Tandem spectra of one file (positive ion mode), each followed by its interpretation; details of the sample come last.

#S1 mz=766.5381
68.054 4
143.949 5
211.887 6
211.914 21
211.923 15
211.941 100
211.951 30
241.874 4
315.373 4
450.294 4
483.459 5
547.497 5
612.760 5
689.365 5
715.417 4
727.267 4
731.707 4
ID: Tentative composition C43H77NO8P+. This scan alone may not settle the call. Much of the strong signal is not assigned to this ion. It comes off at 1110 s.

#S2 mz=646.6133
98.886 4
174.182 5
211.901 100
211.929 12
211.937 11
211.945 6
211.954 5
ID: Likely inorganic or metal-containing ion. Estimated probability 0.65. It comes off at 969 s.

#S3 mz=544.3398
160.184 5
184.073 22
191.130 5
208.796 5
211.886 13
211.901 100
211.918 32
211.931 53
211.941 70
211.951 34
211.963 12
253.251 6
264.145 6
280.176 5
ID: Tentative composition C28H51NO7P+. This scan alone may not settle the call. Much of the strong signal is not assigned to this ion. It comes off at 950 s.

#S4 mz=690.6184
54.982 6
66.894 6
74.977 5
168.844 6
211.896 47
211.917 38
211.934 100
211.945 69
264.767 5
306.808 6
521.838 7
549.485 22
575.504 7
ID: Likely inorganic or metal-containing ion. Estimated probability 0.80. It comes off at 1013 s.

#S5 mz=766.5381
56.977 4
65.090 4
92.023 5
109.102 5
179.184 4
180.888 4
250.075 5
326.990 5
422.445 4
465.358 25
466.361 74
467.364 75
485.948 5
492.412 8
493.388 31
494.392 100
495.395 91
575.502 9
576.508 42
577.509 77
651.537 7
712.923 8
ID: Tentative composition C43H77NO8P+. It comes off at 1045 s.

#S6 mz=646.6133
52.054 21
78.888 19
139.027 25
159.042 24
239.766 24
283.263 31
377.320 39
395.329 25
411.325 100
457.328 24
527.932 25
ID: Likely inorganic or metal-containing ion. This scan alone may not settle the call. Estimated probability 0.78. It comes off at 1072 s.

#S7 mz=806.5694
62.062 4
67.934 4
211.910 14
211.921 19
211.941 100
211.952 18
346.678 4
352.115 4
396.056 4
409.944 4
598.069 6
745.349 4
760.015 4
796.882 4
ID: Tentative composition C46H81NO8P+. This scan alone may not settle the call. Much of the strong signal is not assigned to this ion. It comes off at 1101 s.

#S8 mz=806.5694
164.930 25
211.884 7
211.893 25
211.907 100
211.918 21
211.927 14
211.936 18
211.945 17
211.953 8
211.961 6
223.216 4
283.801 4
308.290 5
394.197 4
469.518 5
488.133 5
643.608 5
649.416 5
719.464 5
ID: Tentative composition C46H81NO8P+. Much of the strong signal is not assigned to this ion. It comes off at 1076 s.

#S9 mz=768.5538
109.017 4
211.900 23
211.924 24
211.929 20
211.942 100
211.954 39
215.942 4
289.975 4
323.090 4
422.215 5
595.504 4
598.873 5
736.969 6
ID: Tentative composition C43H79NO8P+. Much of the strong signal is not assigned to this ion. It comes off at 1097 s.

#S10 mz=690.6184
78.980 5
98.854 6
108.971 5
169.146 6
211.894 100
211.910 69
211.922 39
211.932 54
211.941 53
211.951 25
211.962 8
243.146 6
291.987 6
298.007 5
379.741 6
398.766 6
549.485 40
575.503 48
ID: Likely inorganic or metal-containing ion. This scan alone may not settle the call. Estimated probability 0.78. It comes off at 944 s.

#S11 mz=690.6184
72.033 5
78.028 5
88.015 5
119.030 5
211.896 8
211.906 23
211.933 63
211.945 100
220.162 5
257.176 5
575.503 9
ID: Likely inorganic or metal-containing ion. Estimated probability 0.80. It comes off at 1100 s.

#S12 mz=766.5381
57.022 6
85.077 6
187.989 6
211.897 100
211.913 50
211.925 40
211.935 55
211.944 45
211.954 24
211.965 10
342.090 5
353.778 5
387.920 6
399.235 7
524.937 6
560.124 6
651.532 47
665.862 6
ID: Tentative composition C43H77NO8P+. Much of the strong signal is not assigned to this ion. It comes off at 948 s.

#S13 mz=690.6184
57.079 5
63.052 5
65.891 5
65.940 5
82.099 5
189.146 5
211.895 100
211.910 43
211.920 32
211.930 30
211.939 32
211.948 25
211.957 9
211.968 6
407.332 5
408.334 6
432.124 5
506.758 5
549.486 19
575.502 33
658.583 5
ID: Likely inorganic or metal-containing ion. Estimated probability 0.80. It comes off at 1038 s.

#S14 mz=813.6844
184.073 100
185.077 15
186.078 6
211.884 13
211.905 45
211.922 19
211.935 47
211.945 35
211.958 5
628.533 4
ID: C47H94N2O6P+; most likely C47H93N2O6P as [M+H]+. No structure assigned. Much of the strong signal is not assigned to this ion. It comes off at 993 s.

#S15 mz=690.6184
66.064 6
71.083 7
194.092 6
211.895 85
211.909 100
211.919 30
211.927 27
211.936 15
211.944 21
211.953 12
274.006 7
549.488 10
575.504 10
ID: Likely inorganic or metal-containing ion. Estimated probability 0.80. It comes off at 1075 s.

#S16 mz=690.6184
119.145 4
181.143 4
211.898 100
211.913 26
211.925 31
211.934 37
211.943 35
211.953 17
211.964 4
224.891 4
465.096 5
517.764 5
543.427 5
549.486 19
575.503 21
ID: Likely inorganic or metal-containing ion. Estimated probability 0.80. It comes off at 984 s.

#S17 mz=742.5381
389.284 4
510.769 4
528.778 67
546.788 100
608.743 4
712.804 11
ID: Tentative composition C41H77NO8P+. This spectrum alone may not be enough to confirm it. Much of the strong signal is not assigned to this ion. It comes off at 1094 s.

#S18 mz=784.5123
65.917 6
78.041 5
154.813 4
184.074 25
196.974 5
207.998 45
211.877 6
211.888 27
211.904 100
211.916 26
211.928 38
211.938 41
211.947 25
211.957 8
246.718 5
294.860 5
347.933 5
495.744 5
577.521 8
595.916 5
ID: Tentative composition C42H75NO10P+. Much of the strong signal is not assigned to this ion. It comes off at 983 s.

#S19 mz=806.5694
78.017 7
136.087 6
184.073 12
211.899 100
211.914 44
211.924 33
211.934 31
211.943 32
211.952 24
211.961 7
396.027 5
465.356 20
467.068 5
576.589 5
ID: Tentative composition C46H81NO8P+. Much of the strong signal is not assigned to this ion. It comes off at 1039 s.

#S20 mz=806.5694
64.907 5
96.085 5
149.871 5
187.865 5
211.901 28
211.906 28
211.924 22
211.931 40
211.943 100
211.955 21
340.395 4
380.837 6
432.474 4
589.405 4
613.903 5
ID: Tentative composition C46H81NO8P+. This scan alone may not settle the call. Much of the strong signal is not assigned to this ion. It comes off at 1014 s.

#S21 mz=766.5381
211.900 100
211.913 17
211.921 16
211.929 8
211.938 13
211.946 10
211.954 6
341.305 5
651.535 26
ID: Tentative composition C43H77NO8P+. Much of the strong signal is not assigned to this ion. It comes off at 973 s.

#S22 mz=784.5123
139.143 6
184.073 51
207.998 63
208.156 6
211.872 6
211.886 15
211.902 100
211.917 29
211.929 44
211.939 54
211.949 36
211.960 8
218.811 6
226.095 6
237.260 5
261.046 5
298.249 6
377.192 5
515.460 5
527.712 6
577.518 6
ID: Tentative composition C42H75NO10P+. Much of the strong signal is not assigned to this ion. It comes off at 958 s.

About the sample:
Organism or sample type: Saccharomyces cerevisiae
Mass spectrometer: Q Exactive
Material: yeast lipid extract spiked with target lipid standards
Method: LC-MS PRM, Q Exactive HF, C18 reverse phase
Dataset: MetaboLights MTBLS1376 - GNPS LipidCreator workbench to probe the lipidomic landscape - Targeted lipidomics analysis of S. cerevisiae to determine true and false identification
